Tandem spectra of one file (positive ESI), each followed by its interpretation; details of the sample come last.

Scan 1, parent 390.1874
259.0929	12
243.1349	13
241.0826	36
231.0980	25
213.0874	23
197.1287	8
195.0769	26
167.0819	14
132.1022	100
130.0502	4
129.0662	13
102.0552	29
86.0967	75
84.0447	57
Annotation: [M+H]+ of C16H27N3O8; a weak lead is Glu-Glu-Leu, CC(C)CC(NC(=O)C(CCC(=O)O)NC(=O)C(N)CCC(=O)O)C(=O)O or something close to it. Estimated probability 0.52. RT = 2.6 min.
Peaks: 84.0447: C4H6NO+; 86.0967: C5H12N+; 102.0552: C4H8NO2+; 129.0662: C5H9N2O2+; 130.0502: C5H8NO3+; 132.1022: C6H14NO2+; 167.0819: C8H11N2O2+; 195.0769: C9H11N2O3+; 197.1287: C10H17N2O2+; 213.0874: C9H13N2O4+; 231.0980: C9H15N2O5+; 241.0826: C10H13N2O5+; 243.1349: C11H19N2O4+; 259.0929: C10H15N2O6+
Structure candidates for C16H27N3O8 [M+H]+, most likely first: 0.34 Glu-Glu-Leu, CC(C)CC(NC(=O)C(CCC(=O)O)NC(=O)C(N)CCC(=O)O)C(=O)O; 0.10 Glu-Glu-Ile, CCC(C)C(NC(=O)C(CCC(=O)O)NC(=O)C(N)CCC(=O)O)C(=O)O; 0.56 something else

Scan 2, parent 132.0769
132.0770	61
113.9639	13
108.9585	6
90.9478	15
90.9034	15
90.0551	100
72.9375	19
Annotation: [M+H]+ of C4H9N3O2, probably Creatine, CN(CC(=O)O)C(=N)N. Estimated probability 0.85. RT = 0.3 min.
Peaks: 90.0551: C3H8NO2+ loss of CH2N2; 132.0770: C4H10N3O2+ precursor
Structure candidates for C4H9N3O2 [M+H]+, most likely first: 0.85 Creatine, CN(CC(=O)O)C(=N)N; 0.15 something else

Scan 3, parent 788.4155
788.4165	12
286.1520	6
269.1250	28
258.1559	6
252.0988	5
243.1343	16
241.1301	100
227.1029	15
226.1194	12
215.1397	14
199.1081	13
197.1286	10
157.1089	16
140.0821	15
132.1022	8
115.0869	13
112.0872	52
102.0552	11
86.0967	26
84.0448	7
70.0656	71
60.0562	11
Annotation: Likely formula C33H57N9O13 ([M+H]+, ion C33H58N9O13+). Estimated probability 0.82. RT = 2.6 min.
Peaks: 70.0656: C4H8N+; 84.0448: C4H6NO+; 86.0967: C5H12N+; 102.0552: C4H8NO2+; 112.0872: C5H10N3+; 115.0869: C5H11N2O+; 132.1022: C6H14NO2+; 140.0821: C6H10N3O+; 157.1089: C6H13N4O+; 197.1286: C10H17N2O2+; 199.1081: C9H15N2O3+; 215.1397: C10H19N2O3+; 226.1194: C10H16N3O3+; 227.1029: C10H15N2O4+; 241.1301: C10H17N4O3+; 258.1559: C10H20N5O3+; 269.1250: C11H17N4O4+; 788.4165: C33H58N9O13+ precursor

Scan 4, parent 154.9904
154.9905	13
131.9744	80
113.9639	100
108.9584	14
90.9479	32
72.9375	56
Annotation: Reads as inorganic or metal-containing ion. Estimated probability 0.80. RT = 0.1 min

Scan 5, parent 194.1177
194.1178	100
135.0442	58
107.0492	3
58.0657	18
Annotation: Likely formula C11H16NO2 ([M]+, ion C11H16NO2+). Estimated probability 0.88. RT = 0.3 min.
Peaks: 58.0657: C3H8N+; 107.0492: C7H7O+ loss of C4H9NO; 135.0442: C8H7O2+ loss of C3H9N; 194.1178: C11H16NO2+ precursor
Structure candidates for C11H16NO2 [M]+, most likely first: 0.56 (4-carboxyphenyl)methyl-trimethylazanium, C[N+](C)(C)Cc1ccc(C(=O)O)cc1; 0.06 (3-carboxyphenyl)methyl-trimethylazanium, C[N+](C)(C)Cc1cccc(C(=O)O)c1; 0.38 something else

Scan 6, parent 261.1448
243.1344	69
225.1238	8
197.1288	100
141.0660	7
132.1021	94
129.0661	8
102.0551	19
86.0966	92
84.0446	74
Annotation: [M+H]+ of C11H20N2O5; a weak lead is Glu-Leu, CC(C)CC(NC(=O)C(N)CCC(=O)O)C(=O)O or something close to it. Class: Carboxylic acids and derivatives. Estimated probability 0.52. RT = 2.6 min.
Peaks: 84.0446: C4H6NO+; 86.0966: C5H12N+; 102.0551: C4H8NO2+; 129.0661: C5H9N2O2+; 132.1021: C6H14NO2+; 141.0660: C6H9N2O2+; 197.1288: C10H17N2O2+ loss of CH2O2 + H2O; 225.1238: C11H17N2O3+ loss of 2 H2O; 243.1344: C11H19N2O4+ loss of H2O
Structure candidates for C11H20N2O5 [M+H]+, most likely first: 0.31 Glu-Leu, CC(C)CC(NC(=O)C(N)CCC(=O)O)C(=O)O; 0.04 glutamylisoleucine, CCC(C)C(NC(=O)C(N)CCC(=O)O)C(=O)O; 0.65 something else

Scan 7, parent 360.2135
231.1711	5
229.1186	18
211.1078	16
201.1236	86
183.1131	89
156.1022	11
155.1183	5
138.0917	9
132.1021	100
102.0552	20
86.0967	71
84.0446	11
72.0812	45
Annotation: [M+H]+ of C16H29N3O6; a weak lead is Glu-Val-Leu, CC(C)CC(NC(=O)C(NC(=O)C(N)CCC(=O)O)C(C)C)C(=O)O or something close to it. Class: Carboxylic acids and derivatives. Estimated probability 0.52. RT = 2.1 min.
Peaks: 72.0812: C4H10N+; 84.0446: C4H6NO+; 86.0967: C5H12N+; 102.0552: C4H8NO2+; 132.1021: C6H14NO2+; 138.0917: C8H12NO+; 155.1183: C8H15N2O+; 156.1022: C8H14NO2+; 183.1131: C9H15N2O2+; 201.1236: C9H17N2O3+; 211.1078: C10H15N2O3+; 229.1186: C10H17N2O4+; 231.1711: C11H23N2O3+
Structure candidates for C16H29N3O6 [M+H]+, most likely first: 0.26 Glu-Val-Leu, CC(C)CC(NC(=O)C(NC(=O)C(N)CCC(=O)O)C(C)C)C(=O)O; 0.05 Glu-Val-Ile, CCC(C)C(NC(=O)C(NC(=O)C(N)CCC(=O)O)C(C)C)C(=O)O; 0.69 something else

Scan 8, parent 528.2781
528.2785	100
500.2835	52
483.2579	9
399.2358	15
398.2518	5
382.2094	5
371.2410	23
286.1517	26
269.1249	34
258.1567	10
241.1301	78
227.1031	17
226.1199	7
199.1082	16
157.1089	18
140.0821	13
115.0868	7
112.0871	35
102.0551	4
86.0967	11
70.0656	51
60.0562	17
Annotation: Best ion formula, uncertain: C22H38N7O8+. Estimated probability 0.53. RT = 2.6 min.
Peaks: 70.0656: C4H8N+; 86.0967: C5H12N+; 102.0551: C4H8NO2+; 112.0871: C5H10N3+; 115.0868: C5H11N2O+; 140.0821: C6H10N3O+; 157.1089: C6H13N4O+; 199.1082: C9H15N2O3+; 227.1031: C10H15N2O4+; 241.1301: C10H17N4O3+; 258.1567: C10H20N5O3+; 269.1249: C11H17N4O4+; 286.1517: C11H20N5O4+; 371.2410: C16H31N6O4+; 382.2094: C17H28N5O5+; 398.2518: C17H32N7O4+; 399.2358: C17H31N6O5+; 483.2579: C21H35N6O7+ loss of CH3NO; 500.2835: C21H38N7O7+ loss of CO; 528.2785: C22H38N7O8+ precursor

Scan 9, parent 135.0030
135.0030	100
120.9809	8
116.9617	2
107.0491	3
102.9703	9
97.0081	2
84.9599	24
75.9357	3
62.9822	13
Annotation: Reads as inorganic or metal-containing ion. Estimated probability 0.80. RT = 0.3 min

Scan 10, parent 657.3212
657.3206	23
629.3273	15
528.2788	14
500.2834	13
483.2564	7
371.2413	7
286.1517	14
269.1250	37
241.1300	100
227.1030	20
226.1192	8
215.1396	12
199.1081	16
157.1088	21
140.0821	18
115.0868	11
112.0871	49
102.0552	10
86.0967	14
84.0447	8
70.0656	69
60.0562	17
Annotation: Precursor loses CO to 629.3273, C5H7NO3 to 528.2788. Low-mass fragments fit 157.1088 C6H13N4O+, 140.0821 C6H10N3O+, 115.0868 C5H11N2O+, 112.0871 C5H10N3+, 102.0552 C4H8NO2+, 86.0967 C5H12N+, 84.0447 C4H6NO+, 70.0656 C4H8N+. RT = 2.5 min

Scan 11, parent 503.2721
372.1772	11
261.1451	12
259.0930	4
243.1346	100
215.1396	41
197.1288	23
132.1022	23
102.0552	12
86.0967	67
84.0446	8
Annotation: [M+H]+ of C22H38N4O9; a weak lead is CC(C)CC(N)C(=O)NC(CCC(=O)O)C(=O)NC(CCC(=O)O)C(=O)NC(CC(C)C)C(=O)O or something close to it. Estimated probability 0.52. RT = 2.6 min.
Peaks: 84.0446: C4H6NO+; 86.0967: C5H12N+; 102.0552: C4H8NO2+; 132.1022: C6H14NO2+; 197.1288: C10H17N2O2+; 215.1396: C10H19N2O3+; 243.1346: C11H19N2O4+; 259.0930: C10H15N2O6+; 261.1451: C11H21N2O5+; 372.1772: C16H26N3O7+
Structure candidates for C22H38N4O9 [M+H]+, most likely first: 0.34 CC(C)CC(N)C(=O)NC(CCC(=O)O)C(=O)NC(CCC(=O)O)C(=O)NC(CC(C)C)C(=O)O; 0.66 something else

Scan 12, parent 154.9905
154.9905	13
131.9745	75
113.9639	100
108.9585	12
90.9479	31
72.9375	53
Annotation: Reads as inorganic or metal-containing ion. Estimated probability 0.80. RT = 2.5 min

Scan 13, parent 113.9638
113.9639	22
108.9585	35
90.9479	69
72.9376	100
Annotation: Likely iron adduct ion: FeC2H4NO+. Estimated probability 0.97. RT = 2.6 min

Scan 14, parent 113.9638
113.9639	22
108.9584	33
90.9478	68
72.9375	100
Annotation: Likely iron adduct ion: FeC2H4NO+. Estimated probability 0.97. RT = 2.2 min

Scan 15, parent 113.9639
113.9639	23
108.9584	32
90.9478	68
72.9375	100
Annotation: Likely iron adduct ion: FeC2H4NO+. Estimated probability 0.97. RT = 0.4 min

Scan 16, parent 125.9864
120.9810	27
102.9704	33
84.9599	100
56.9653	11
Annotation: Likely calcium adduct ion: CaC3H4NO2+. Estimated probability 0.65. RT = 2.3 min

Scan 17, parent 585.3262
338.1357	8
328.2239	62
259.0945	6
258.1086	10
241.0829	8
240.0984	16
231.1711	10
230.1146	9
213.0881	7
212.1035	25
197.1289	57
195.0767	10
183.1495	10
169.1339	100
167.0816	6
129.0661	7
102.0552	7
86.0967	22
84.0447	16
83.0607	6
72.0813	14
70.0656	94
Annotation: [M+H]+ of C26H44N6O9; a weak lead is CC(C)CC(NC(=O)C(NC(=O)C1CCCN1C(=O)C(CCC(=O)O)NC(=O)C(N)CCC(N)=O)C(C)C)C(=O)O or something close to it. Estimated probability 0.52. RT = 2.7 min.
Peaks: 70.0656: C4H8N+; 72.0813: C4H10N+; 83.0607: C4H7N2+; 84.0447: C4H6NO+; 86.0967: C5H12N+; 102.0552: C4H8NO2+; 129.0661: C5H9N2O2+; 167.0816: C8H11N2O2+; 169.1339: C9H17N2O+; 183.1495: C10H19N2O+; 195.0767: C9H11N2O3+; 197.1289: C10H17N2O2+; 212.1035: C9H14N3O3+; 230.1146: C9H16N3O4+; 231.1711: C11H23N2O3+; 240.0984: C10H14N3O4+; 258.1086: C10H16N3O5+; 259.0945: C11H11N6O2+; 328.2239: C16H30N3O4+; 338.1357: C15H20N3O6+
Structure candidates for C26H44N6O9 [M+H]+, most likely first: 0.10 CC(C)CC(NC(=O)C(NC(=O)C1CCCN1C(=O)C(CCC(=O)O)NC(=O)C(N)CCC(N)=O)C(C)C)C(=O)O; 0.90 something else

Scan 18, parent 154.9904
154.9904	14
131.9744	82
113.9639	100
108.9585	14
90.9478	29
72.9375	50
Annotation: Reads as inorganic or metal-containing ion. Estimated probability 0.80. RT = 2.1 min

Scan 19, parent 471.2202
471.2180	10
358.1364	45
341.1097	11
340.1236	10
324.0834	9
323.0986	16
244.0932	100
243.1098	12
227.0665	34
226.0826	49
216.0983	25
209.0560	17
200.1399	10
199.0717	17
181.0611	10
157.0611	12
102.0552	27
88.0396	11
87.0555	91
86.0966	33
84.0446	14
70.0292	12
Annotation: Best ion formula, uncertain: C19H31N6O8+. Estimated probability 0.64. RT = 2.8 min.
Peaks: 70.0292: C3H4NO+; 84.0446: C4H6NO+; 86.0966: C5H12N+; 87.0555: C3H7N2O+; 88.0396: C3H6NO2+; 102.0552: C4H8NO2+; 157.0611: C6H9N2O3+; 181.0611: C8H9N2O3+; 199.0717: C8H11N2O4+; 200.1399: C9H18N3O2+; 209.0560: C9H9N2O4+; 216.0983: C8H14N3O4+; 226.0826: C9H12N3O4+; 227.0665: C9H11N2O5+; 243.1098: C9H15N4O4+; 244.0932: C9H14N3O5+; 323.0986: C13H15N4O6+; 324.0834: C13H14N3O7+; 341.1097: C13H17N4O7+; 358.1364: C13H20N5O7+; 471.2180: C19H31N6O8+ precursor

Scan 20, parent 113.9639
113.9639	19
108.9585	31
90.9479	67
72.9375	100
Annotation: Likely iron adduct ion: FeC2H4NO+. Estimated probability 0.97. RT = 1.9 min

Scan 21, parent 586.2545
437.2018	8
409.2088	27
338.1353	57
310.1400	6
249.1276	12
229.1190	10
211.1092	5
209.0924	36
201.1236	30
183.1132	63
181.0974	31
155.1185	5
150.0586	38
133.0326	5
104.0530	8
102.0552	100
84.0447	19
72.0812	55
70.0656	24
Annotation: Best ion formula, uncertain: C25H40N5O9S+. Estimated probability 0.56. RT = 2.8 min.
Peaks: 70.0656: C4H8N+; 72.0812: C4H10N+; 84.0447: C4H6NO+; 102.0552: C4H8NO2+; 104.0530: C4H10NS+; 133.0326: C5H9O2S+; 150.0586: C5H12NO2S+; 155.1185: C8H15N2O+; 181.0974: C9H13N2O2+; 183.1132: C9H15N2O2+; 201.1236: C9H17N2O3+; 209.0924: C10H13N2O3+; 229.1190: C10H17N2O4+; 310.1400: C14H20N3O5+; 338.1353: C15H20N3O6+; 409.2088: C19H29N4O6+; 437.2018: C24H29N4O2S+
Structure candidates for C25H39N5O9S [M+H]+, most likely first: 0.10 CSCCC(NC(=O)C(NC(=O)C(CCC(=O)O)NC(=O)C1CCCN1C(=O)C1CCC(=O)N1)C(C)C)C(=O)O (in silico); 0.90 something else

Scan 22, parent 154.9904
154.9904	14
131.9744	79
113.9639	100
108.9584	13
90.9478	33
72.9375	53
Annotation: Reads as inorganic or metal-containing ion. Estimated probability 0.80. RT = 0.7 min

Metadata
Species named by the depositors: Bacteria
MS platform: Q Exactive
Study design: Cheese-associated bacterial cultures were grown under different levels of iron limitation, with and without added iron, and extracted with methanol to look for siderophores. Cultures of two isolates and a CCA medium series are compared across dilution levels of the medium.
Treatment: iron added
Strain: JB232
Study: Cheese culture extracts 20190516
Repository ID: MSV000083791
